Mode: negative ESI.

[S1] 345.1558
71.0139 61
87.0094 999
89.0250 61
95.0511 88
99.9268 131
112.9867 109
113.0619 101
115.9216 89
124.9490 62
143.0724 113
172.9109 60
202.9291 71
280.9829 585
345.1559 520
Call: Low-mass fragments fit 95.0511 C6H7O-, 89.0250 C3H5O3-, 87.0094 C3H3O3-, 71.0139 C3H3O2-. No formula scored well. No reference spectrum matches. The spectrum may be mixed. RT = 1976 s Collision energy 30.

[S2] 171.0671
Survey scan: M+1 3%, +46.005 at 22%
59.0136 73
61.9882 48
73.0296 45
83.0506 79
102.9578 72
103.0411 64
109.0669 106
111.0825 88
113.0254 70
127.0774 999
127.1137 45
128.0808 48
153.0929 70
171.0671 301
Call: Likely formula C8H12O4 ([M-H]-, ion C8H11O4-). Estimated probability 0.78. RT = 1976 s Collision energy 30.
Fragment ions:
- 59.0136 C2H3O2-
- 73.0296 C3H5O2- (loss of C5H6O2)
- 83.0506 C5H7O- (loss of C3H4O3)
- 103.0411 C4H7O3- (loss of C4H4O)
- 109.0669 C7H9O- (loss of CH2O3)
- 113.0254 C5H5O3- (loss of C3H6O)
- 127.0774 C7H11O2- (loss of CO2)
- 171.0671 C8H11O4- precursor

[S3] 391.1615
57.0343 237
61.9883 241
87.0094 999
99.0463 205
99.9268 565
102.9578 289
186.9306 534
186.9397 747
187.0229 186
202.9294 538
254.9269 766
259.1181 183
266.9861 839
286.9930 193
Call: Ion formula probably C17H27O10-. Much of the strong signal is not assigned to this ion. The spectrum may be mixed. RT = 1980 s Collision energy 30.

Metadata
Organism or sample type: Homo sapiens
Acquired on: Thermo Q Exactive Orbitrap
Preparation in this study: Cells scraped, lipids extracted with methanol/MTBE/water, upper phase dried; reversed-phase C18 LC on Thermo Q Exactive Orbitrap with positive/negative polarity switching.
Strain: MiaPaCa-2
Material: pancreatic cancer cells
Extract: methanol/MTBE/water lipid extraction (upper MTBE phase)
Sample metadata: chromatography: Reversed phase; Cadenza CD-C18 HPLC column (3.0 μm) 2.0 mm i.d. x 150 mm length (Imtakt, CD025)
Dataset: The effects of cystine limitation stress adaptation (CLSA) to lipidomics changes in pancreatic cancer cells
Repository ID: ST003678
